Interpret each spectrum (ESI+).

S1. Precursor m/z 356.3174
MZ 57.0704 h 5 assignment C4H9+
MZ 69.0703 h 4 assignment C5H9+
MZ 71.0859 h 6 assignment C5H11+
MZ 81.0701 h 6 assignment C6H9+
MZ 83.0857 h 4
MZ 95.0856 h 8 assignment C7H11+
MZ 97.1012 h 3
MZ 100.0758 h 100 assignment C5H10NO+
MZ 101.0598 h 3
MZ 109.1013 h 5 assignment C8H13+
MZ 118.0863 h 8 assignment C5H12NO2+
MZ 121.1013 h 4
MZ 321.2788 h 16 assignment C21H37O2+
MZ 339.2909 h 5 assignment C21H39O3+
Assignment: Best ion formula, uncertain: C21H42NO3+. A better scan would help confirm this. (p = 0.63). RT 5.6 min.

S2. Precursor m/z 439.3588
MZ 69.0703 h 8 assignment C5H9+
MZ 81.0701 h 12 assignment C6H9+
MZ 83.0858 h 6 assignment C6H11+
MZ 87.0442 h 7 assignment C4H7O2+
MZ 95.0856 h 20 assignment C7H11+
MZ 107.0857 h 8 assignment C8H11+
MZ 109.1014 h 10 assignment C8H13+
MZ 121.1013 h 9
MZ 123.1170 h 7 assignment C9H15+
MZ 135.1170 h 8 assignment C10H15+
MZ 259.2057 h 13 assignment C18H27O+
MZ 409.3472 h 29 assignment C29H45O+
MZ 421.3496 h 27
MZ 439.3597 h 100 assignment C30H47O2+ precursor
Assignment: Best ion formula, uncertain: C30H47O2+. A better scan would help confirm this. (p = 0.79). RT 5.7 min.

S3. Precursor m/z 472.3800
MZ 81.0701 h 7 assignment C6H9+
MZ 95.0856 h 11 assignment C7H11+
MZ 109.1013 h 8 assignment C8H13+
MZ 121.1013 h 7
MZ 339.2687 h 9 assignment C24H35O+
MZ 340.2756 h 13 assignment C24H36O+•
MZ 369.3157 h 13 assignment C26H41O+
MZ 381.3156 h 33 assignment C27H41O+
MZ 411.3263 h 33 assignment C28H43O2+
MZ 412.3297 h 21
MZ 427.3212 h 100 assignment C28H43O3+
MZ 428.3244 h 15
MZ 453.3361 h 10
MZ 454.3401 h 8
Assignment: Best ion formula, uncertain: C30H50NO3+. (p = 0.56). RT 5.7 min.

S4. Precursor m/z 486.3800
MZ 57.0705 h 39 assignment C4H9+
MZ 69.0703 h 74 assignment C5H9+
MZ 81.0702 h 87 assignment C6H9+
MZ 83.0858 h 69 assignment C6H11+
MZ 93.0701 h 40 assignment C7H9+
MZ 95.0857 h 95 assignment C7H11+
MZ 97.0650 h 42 assignment C6H9O+
MZ 97.1013 h 78 assignment C7H13+
MZ 109.1014 h 63 assignment C8H13+
MZ 111.1170 h 43 assignment C8H15+
MZ 121.1013 h 39
MZ 125.0599 h 46 assignment C7H9O2+
MZ 327.2896 h 100 assignment C20H39O3+
MZ 451.3420 h 69 assignment C27H47O5+
Assignment: Best ion formula, uncertain: C27H52NO6+. (p = 0.59). RT 5.6 min.

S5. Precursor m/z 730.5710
MZ 57.0341 h 2
MZ 57.0705 h 11 assignment C4H9+
MZ 59.0497 h 100 assignment C3H7O+
MZ 73.0288 h 5 assignment C3H5O2+
MZ 87.0443 h 3
MZ 89.0599 h 2
MZ 97.1014 h 2
MZ 101.0963 h 3
MZ 115.1119 h 17 assignment C7H15O+
MZ 117.0911 h 9 assignment C6H13O2+
MZ 173.1539 h 24 assignment C10H21O2+
MZ 184.0736 h 5
MZ 447.3478 h 2
Assignment: Ion C37H80NO12+, likely [M+NH4]+ of C37H76O12; structure open. Class: Organooxygen compounds. (p = 0.80). RT 5.6 min.
Possible structures for C37H76O12 [M+NH4]+ (probability): CCCCOCC(C)OCC(C)OCC(C)OCC(C)OCC(C)OCC(C)OCC(C)OCC(C)OCC(C)OCC(C)OCC(C)O (0.20); CCCCOC(C)COC(C)COC(C)COC(C)COC(C)COC(C)COC(C)COC(C)COC(C)COC(C)COC(C)CO (0.11); not listed (0.69)

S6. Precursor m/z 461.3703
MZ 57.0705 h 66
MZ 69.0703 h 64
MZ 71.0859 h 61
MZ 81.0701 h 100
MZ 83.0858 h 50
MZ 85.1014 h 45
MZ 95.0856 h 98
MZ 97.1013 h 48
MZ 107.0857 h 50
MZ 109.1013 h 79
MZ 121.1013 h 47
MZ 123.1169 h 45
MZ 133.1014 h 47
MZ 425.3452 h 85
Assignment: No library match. Formula: undetermined. By mass alone: 123.1169 C9H15+, 109.1013 C8H13+, 107.0857 C8H11+, 97.1013 C7H13+, 95.0856 C7H11+, 85.1014 C6H13+, 83.0858 C6H11+, 81.0701 C6H9+, 71.0859 C5H11+, 69.0703 C5H9+, 57.0705 C4H9+. RT 5.7 min.

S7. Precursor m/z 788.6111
MZ 57.0340 h 2
MZ 57.0704 h 10 assignment C4H9+
MZ 59.0497 h 100 assignment C3H7O+
MZ 101.0962 h 3
MZ 115.1119 h 17 assignment C7H15O+
MZ 117.0911 h 11 assignment C6H13O2+
MZ 173.1539 h 25 assignment C10H21O2+
MZ 184.0735 h 8
MZ 231.1956 h 2
Assignment: Ion C40H86NO13+, likely [M+NH4]+ of C40H82O13; structure open. Class: Organooxygen compounds. (p = 0.88). RT 5.7 min.
Possible structures for C40H82O13 [M+NH4]+ (probability): CCCCOCC(C)OCC(C)OCC(C)OCC(C)OCC(C)OCC(C)OCC(C)OCC(C)OCC(C)OCC(C)OCC(C)OCC(C)O (0.40); CCCCOC(C)COC(C)COC(C)COC(C)COC(C)COC(C)COC(C)COC(C)COC(C)COC(C)COC(C)COC(C)CO (0.26); not listed (0.34)

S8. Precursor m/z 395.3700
MZ 57.0704 h 37 assignment C4H9+
MZ 69.0703 h 32 assignment C5H9+
MZ 71.0859 h 36 assignment C5H11+
MZ 81.0701 h 74 assignment C6H9+
MZ 83.0858 h 26 assignment C6H11+
MZ 95.0856 h 53 assignment C7H11+
MZ 97.1013 h 26 assignment C7H13+
MZ 109.1013 h 32 assignment C8H13+
MZ 133.1013 h 46
MZ 145.1013 h 66 assignment C11H13+
MZ 147.1170 h 38 assignment C11H15+
MZ 159.1171 h 60 assignment C12H15+
MZ 173.1327 h 26 assignment C13H17+
MZ 395.3677 h 100 assignment C29H47+ precursor
Assignment: Ion C29H47+, likely [M+H-2H2O]+ of C29H50O2; structure open. Class: Steroids and steroid derivatives. (p = 0.86). RT 5.7 min.

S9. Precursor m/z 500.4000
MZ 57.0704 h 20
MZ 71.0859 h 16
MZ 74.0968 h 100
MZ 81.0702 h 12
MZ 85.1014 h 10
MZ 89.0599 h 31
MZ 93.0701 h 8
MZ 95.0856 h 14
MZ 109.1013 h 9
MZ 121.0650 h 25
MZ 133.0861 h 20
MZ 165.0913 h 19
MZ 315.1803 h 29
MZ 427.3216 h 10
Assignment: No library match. Formula: undetermined. By mass alone: 109.1013 C8H13+, 95.0856 C7H11+, 93.0701 C7H9+, 89.0599 C4H9O2+, 85.1014 C6H13+, 81.0702 C6H9+, 74.0968 C4H12N+, 71.0859 C5H11+, 57.0704 C4H9+. Possible markers: 89.0599 (polyethylene glycol unit). RT 5.7 min.

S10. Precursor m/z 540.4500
MZ 57.0704 h 31 assignment C4H9+
MZ 69.0703 h 19 assignment C5H9+
MZ 71.0860 h 30 assignment C5H11+
MZ 81.0701 h 27 assignment C6H9+
MZ 85.1014 h 23 assignment C6H13+
MZ 87.0443 h 27 assignment C4H7O2+
MZ 89.0599 h 100
MZ 93.0700 h 18 assignment C7H9+
MZ 95.0857 h 24 assignment C7H11+
MZ 97.1014 h 17 assignment C7H13+
MZ 99.0441 h 23 assignment C5H7O2+
MZ 133.0861 h 50
MZ 264.2687 h 64 assignment C18H34N+
MZ 265.2721 h 81
Assignment: Best ion formula, uncertain: C28H62NO8+. Class: Organooxygen compounds. A better scan would help confirm this. (p = 0.78). RT 5.7 min.

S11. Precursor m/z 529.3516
MZ 81.0701 h 43 assignment C6H9+
MZ 95.0857 h 52 assignment C7H11+
MZ 107.0857 h 28 assignment C8H11+
MZ 109.1013 h 36 assignment C8H13+
MZ 121.1013 h 38
MZ 133.1013 h 30
MZ 135.1170 h 35 assignment C10H15+
MZ 187.1121 h 32 assignment C13H15O+
MZ 189.1639 h 85 assignment C14H21+
MZ 191.1797 h 57 assignment C14H23+
MZ 219.1383 h 28 assignment C14H19O2+
MZ 451.3215 h 38
MZ 511.3422 h 32 assignment C30H48NaO5+
MZ 529.3533 h 100 assignment C30H50NaO6+ precursor
Assignment: Best ion formula, uncertain: C30H50NaO6+. (p = 0.77). RT 5.6 min.

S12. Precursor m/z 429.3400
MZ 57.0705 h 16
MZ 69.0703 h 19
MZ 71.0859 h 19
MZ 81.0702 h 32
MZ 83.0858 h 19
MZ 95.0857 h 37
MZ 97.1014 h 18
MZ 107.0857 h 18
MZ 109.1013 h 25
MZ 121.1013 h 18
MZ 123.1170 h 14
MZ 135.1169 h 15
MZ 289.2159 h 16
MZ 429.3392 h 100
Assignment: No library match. Formula candidates: C25H49O3S+, score 0.48. By mass alone: 135.1169 C10H15+, 123.1170 C9H15+, 109.1013 C8H13+, 107.0857 C8H11+, 97.1014 C7H13+, 95.0857 C7H11+, 83.0858 C6H11+, 81.0702 C6H9+, 71.0859 C5H11+, 69.0703 C5H9+, 57.0705 C4H9+. RT 5.6 min.

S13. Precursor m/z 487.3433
MZ 69.0703 h 10 assignment C5H9+
MZ 81.0701 h 12 assignment C6H9+
MZ 83.0858 h 8 assignment C6H11+
MZ 95.0493 h 8 assignment C6H7O+
MZ 95.0856 h 19 assignment C7H11+
MZ 97.0649 h 8 assignment C6H9O+
MZ 97.1013 h 9 assignment C7H13+
MZ 109.1013 h 10 assignment C8H13+
MZ 121.1013 h 8
MZ 217.1592 h 8 assignment C15H21O+
MZ 423.3264 h 22 assignment C29H43O2+
MZ 469.3318 h 100 assignment C30H45O4+
MZ 470.3347 h 12
MZ 487.3484 h 38
Assignment: Best ion formula, uncertain: C30H47O5+. Another ion of the same compound would help confirm this. (p = 0.74). RT 5.6 min.

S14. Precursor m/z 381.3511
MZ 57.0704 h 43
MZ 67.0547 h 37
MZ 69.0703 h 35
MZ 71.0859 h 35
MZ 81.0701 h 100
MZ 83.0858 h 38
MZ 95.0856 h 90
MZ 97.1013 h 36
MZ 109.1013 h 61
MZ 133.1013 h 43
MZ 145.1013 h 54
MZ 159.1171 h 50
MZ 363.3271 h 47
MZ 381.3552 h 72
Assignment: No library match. Formula candidates: C28H45+, score 0.71. Under C28H45+: peaks explained: 159.1171 C12H15+, 145.1013 C11H13+, 109.1013 C8H13+, 97.1013 C7H13+, 95.0856 C7H11+, 83.0858 C6H11+, 81.0701 C6H9+, 71.0859 C5H11+, 69.0703 C5H9+, 67.0547 C5H7+, 57.0704 C4H9+. RT 5.6 min.

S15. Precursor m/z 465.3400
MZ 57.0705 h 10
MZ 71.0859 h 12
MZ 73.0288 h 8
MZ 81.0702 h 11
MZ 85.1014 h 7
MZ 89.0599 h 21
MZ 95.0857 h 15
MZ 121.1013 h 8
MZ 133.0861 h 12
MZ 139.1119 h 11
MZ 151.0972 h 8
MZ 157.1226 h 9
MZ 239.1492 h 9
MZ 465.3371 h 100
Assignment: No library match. Formula candidates: C24H49O8+, score 0.31. By mass alone: 95.0857 C7H11+, 89.0599 C4H9O2+, 85.1014 C6H13+, 81.0702 C6H9+, 73.0288 C3H5O2+, 71.0859 C5H11+, 57.0705 C4H9+. Possible markers: 89.0599 (polyethylene glycol unit). RT 5.7 min.

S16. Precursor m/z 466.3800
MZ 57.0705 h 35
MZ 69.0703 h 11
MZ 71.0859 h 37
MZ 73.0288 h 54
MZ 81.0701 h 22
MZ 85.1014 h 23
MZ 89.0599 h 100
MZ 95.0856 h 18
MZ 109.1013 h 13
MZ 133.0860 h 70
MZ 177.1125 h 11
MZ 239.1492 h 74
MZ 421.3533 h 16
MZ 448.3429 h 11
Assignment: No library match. Formula: undetermined. By mass alone: 109.1013 C8H13+, 95.0856 C7H11+, 89.0599 C4H9O2+, 85.1014 C6H13+, 81.0701 C6H9+, 73.0288 C3H5O2+, 71.0859 C5H11+, 69.0703 C5H9+, 57.0705 C4H9+. Possible markers: 89.0599 (polyethylene glycol unit). RT 5.7 min.

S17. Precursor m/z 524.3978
MZ 69.0703 h 15 assignment C5H9+
MZ 81.0702 h 30 assignment C6H9+
MZ 95.0857 h 29 assignment C7H11+
MZ 99.0442 h 28 assignment C5H7O2+
MZ 109.1014 h 23 assignment C8H13+
MZ 121.1013 h 17
MZ 133.1013 h 19
MZ 153.1276 h 16 assignment C10H17O+
MZ 169.1226 h 15 assignment C10H17O2+
MZ 183.1382 h 86 assignment C11H19O2+
MZ 193.1225 h 16 assignment C12H17O2+
MZ 251.2371 h 17 assignment C17H31O+
MZ 279.2318 h 100 assignment C18H31O2+
MZ 297.2422 h 21 assignment C18H33O3+
Assignment: Best ion formula, uncertain: C30H54NO6+. Another ion of the same compound would help confirm this. (p = 0.52). RT 5.6 min.

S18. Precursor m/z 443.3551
MZ 57.0704 h 9 assignment C4H9+
MZ 69.0703 h 11 assignment C5H9+
MZ 71.0859 h 9 assignment C5H11+
MZ 81.0701 h 17 assignment C6H9+
MZ 83.0858 h 8 assignment C6H11+
MZ 95.0856 h 14 assignment C7H11+
MZ 97.1013 h 9 assignment C7H13+
MZ 109.1013 h 10 assignment C8H13+
MZ 133.1013 h 10
MZ 173.0964 h 13 assignment C12H13O+
MZ 191.1068 h 9 assignment C12H15O2+
MZ 407.3315 h 22 assignment C29H43O+
MZ 425.3453 h 14
MZ 443.3538 h 100 assignment C29H47O3+ precursor
Assignment: Composition C29H47O3+; not identified further. Class: Steroids and steroid derivatives. A better scan would help confirm this. (p = 0.92). RT 5.6 min.

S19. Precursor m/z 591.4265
MZ 81.0701 h 15 assignment C6H9+
MZ 95.0856 h 4
MZ 107.0492 h 3
MZ 109.1013 h 2
MZ 157.1014 h 3
MZ 411.3627 h 100 assignment C29H47O+
MZ 412.3661 h 10
MZ 429.3731 h 5 assignment C29H49O2+
Assignment: Tentatively CCC(CCC(C)C1CCC2C3C(=O)C=C4CC(OC5OC(CO)C(O)C(O)C5O)CCC4(C)C3CCC12C)C(C)C or a related isomer (C35H58O7, [M+H]+). Class: Steroids and steroid derivatives. (p = 0.67). RT 5.7 min.
Possible structures for C35H58O7 [M+H]+ (probability): CCC(CCC(C)C1CCC2C3C(=O)C=C4CC(OC5OC(CO)C(O)C(O)C5O)CCC4(C)C3CCC12C)C(C)C (0.67); not listed (0.33)

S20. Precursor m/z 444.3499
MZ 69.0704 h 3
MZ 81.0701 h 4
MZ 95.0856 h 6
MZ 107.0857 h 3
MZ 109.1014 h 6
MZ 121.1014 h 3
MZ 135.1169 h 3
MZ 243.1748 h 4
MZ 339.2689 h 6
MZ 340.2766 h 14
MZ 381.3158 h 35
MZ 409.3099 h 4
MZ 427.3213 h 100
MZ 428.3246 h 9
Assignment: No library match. Formula candidates: C28H46NO3+, score 0.60. Under C28H46NO3+: fragments: 427.3213 C28H43O3+, 409.3099 C28H41O2+, 381.3158 C27H41O+, 339.2689 C24H35O+, 243.1748 C17H23O+, 109.1014 C8H13+, 95.0856 C7H11+, 81.0701 C6H9+. RT 5.7 min.

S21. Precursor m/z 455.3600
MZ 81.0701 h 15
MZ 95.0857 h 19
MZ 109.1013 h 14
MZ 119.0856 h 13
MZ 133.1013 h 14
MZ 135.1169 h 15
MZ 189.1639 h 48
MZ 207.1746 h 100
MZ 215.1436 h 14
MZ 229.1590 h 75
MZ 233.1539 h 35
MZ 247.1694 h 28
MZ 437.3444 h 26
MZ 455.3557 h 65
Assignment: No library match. Formula: undetermined. By mass alone: 135.1169 C10H15+, 119.0856 C9H11+, 109.1013 C8H13+, 95.0857 C7H11+, 81.0701 C6H9+. RT 5.6 min.

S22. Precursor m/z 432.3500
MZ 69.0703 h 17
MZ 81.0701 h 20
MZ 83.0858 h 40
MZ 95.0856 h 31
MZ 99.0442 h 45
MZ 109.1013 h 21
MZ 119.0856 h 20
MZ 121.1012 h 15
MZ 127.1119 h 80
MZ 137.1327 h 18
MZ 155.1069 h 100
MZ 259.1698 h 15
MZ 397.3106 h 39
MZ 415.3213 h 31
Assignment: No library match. Formula candidates: C24H50NO3S+, score 0.55. Under C24H50NO3S+: fragment formulas: 155.1069 C9H15O2+, 137.1327 C10H17+, 127.1119 C8H15O+, 119.0856 C9H11+, 109.1013 C8H13+, 99.0442 C5H7O2+, 95.0856 C7H11+, 83.0858 C6H11+, 81.0701 C6H9+, 69.0703 C5H9+. RT 5.6 min.

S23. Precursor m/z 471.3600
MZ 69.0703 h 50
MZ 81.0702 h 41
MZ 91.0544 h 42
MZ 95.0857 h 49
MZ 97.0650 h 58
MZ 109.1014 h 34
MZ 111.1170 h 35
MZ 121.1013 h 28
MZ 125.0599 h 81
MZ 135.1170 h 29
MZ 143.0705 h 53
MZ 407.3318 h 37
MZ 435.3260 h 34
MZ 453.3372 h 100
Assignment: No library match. Formula: undetermined. By mass alone: 135.1170 C10H15+, 111.1170 C8H15+, 109.1014 C8H13+, 95.0857 C7H11+, 91.0544 C7H7+, 81.0702 C6H9+, 69.0703 C5H9+. Possible markers: 91.0544 (benzyl or tropylium). RT 5.6 min.

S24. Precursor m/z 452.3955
MZ 57.0704 h 28 assignment C4H9+
MZ 69.0703 h 11 assignment C5H9+
MZ 71.0859 h 29 assignment C5H11+
MZ 81.0701 h 13 assignment C6H9+
MZ 85.1014 h 19 assignment C6H13+
MZ 89.0599 h 100
MZ 95.0857 h 15 assignment C7H11+
MZ 109.1013 h 9 assignment C8H13+
MZ 121.1013 h 15
MZ 133.0861 h 53
MZ 177.1127 h 10
MZ 239.1492 h 20 assignment C10H23O6+
MZ 340.2767 h 31
MZ 435.3735 h 16
Assignment: Best ion formula, uncertain: C24H54NO6+. (p = 0.71). RT 5.7 min.
Possible structures for C24H50O6 [M+NH4]+ (probability): CCCCCCCCCCCCCCOCCOCCOCCOCCOCCO (0.43); not listed (0.57)

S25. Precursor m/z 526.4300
MZ 81.0701 h 39 assignment C6H9+
MZ 85.0650 h 32 assignment C5H9O+
MZ 89.0599 h 100
MZ 95.0856 h 30 assignment C7H11+
MZ 99.0442 h 97 assignment C5H7O2+
MZ 101.0598 h 49 assignment C5H9O2+
MZ 109.1013 h 24 assignment C8H13+
MZ 113.0598 h 35 assignment C6H9O2+
MZ 133.0860 h 71
MZ 133.1013 h 47
MZ 175.1120 h 51 assignment C12H15O+
MZ 193.1225 h 71 assignment C12H17O2+
MZ 211.1331 h 99 assignment C12H19O3+
MZ 327.2013 h 30 assignment C14H31O8+
Assignment: Ion C27H60NO8+, likely [M+NH4]+ of C27H56O8; structure open. Class: Organooxygen compounds. A better scan would help confirm this. (p = 0.89). RT 5.6 min.
Possible structures for C27H56O8 [M+NH4]+ (probability): CCCCCCCCCCCCCOCCOCCOCCOCCOCCOCCOCCO (0.15); CCCCCCCCCCCC(C)OCCOCCOCCOCCOCCOCCOCCO (in silico) (0.08); not listed (0.77)

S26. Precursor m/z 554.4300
MZ 57.0705 h 40 assignment C4H9+
MZ 69.0703 h 9 assignment C5H9+
MZ 71.0860 h 39 assignment C5H11+
MZ 73.0288 h 97 assignment C3H5O2+
MZ 81.0701 h 14 assignment C6H9+
MZ 85.1014 h 24 assignment C6H13+
MZ 89.0599 h 100 assignment C4H9O2+
MZ 93.0700 h 8 assignment C7H9+
MZ 95.0857 h 13 assignment C7H11+
MZ 99.0442 h 9 assignment C5H7O2+
MZ 121.1013 h 8
MZ 133.0861 h 65
MZ 177.1126 h 19 assignment C8H17O4+
MZ 327.2014 h 25 assignment C14H31O8+
Assignment: Best ion formula, uncertain: C28H60NO9+. A better scan would help confirm this. (p = 0.72). RT 5.7 min.
Possible structures for C28H56O9 [M+NH4]+ (probability): CCCCCCCCCCCCCC(=O)OCCOCCOCCOCCOCCOCCOCCO (0.16); not listed (0.84)

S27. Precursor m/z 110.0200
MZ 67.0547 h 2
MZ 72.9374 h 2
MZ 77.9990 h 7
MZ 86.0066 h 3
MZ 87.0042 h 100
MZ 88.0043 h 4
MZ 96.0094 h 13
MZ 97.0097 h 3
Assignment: Reads as magnesium adduct ion (MgC2H4N3O+). A better scan would help confirm this. (p = 0.90). RT 5.6 min.

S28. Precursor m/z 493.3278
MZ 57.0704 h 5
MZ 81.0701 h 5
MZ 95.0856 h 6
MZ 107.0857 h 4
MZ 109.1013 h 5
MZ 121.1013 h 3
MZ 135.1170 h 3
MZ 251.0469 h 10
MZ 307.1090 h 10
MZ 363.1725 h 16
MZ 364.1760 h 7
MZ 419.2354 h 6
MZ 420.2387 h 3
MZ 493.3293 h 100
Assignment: Best ion formula, uncertain: C30H46NaO4+. RT 5.7 min.

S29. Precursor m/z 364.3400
MZ 57.0704 h 25 assignment C4H9+
MZ 69.0703 h 4
MZ 71.0859 h 25 assignment C5H11+
MZ 81.0701 h 4
MZ 83.0858 h 4 assignment C6H11+
MZ 85.1014 h 19 assignment C6H13+
MZ 89.0599 h 100
MZ 95.0856 h 4
MZ 97.1013 h 4 assignment C7H13+
MZ 107.0704 h 7 assignment C4H11O3+
MZ 109.1014 h 3
MZ 133.0860 h 25
MZ 151.0967 h 64 assignment C6H15O4+
MZ 347.3170 h 11 assignment C20H43O4+
Assignment: Tentatively 2-[2-(2-tetradecoxyethoxy)ethoxy]ethanol, CCCCCCCCCCCCCCOCCOCCOCCO or a related isomer (C20H42O4, [M+NH4]+). Class: Organooxygen compounds. (p = 0.63). RT 5.7 min.
Possible structures for C20H42O4 [M+NH4]+ (probability): 2-[2-(2-tetradecoxyethoxy)ethoxy]ethanol, CCCCCCCCCCCCCCOCCOCCOCCO (0.63); not listed (0.37)

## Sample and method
Species: Homo sapiens
Mass spectrometer: Q Exactive
Clinical group: healthy
Method: C18 positive ESI, Q Exactive
Extract: ethanol-water (9:1)
Material: nasal cavity
Dataset: Amerindians UrbanizationGradient
MassIVE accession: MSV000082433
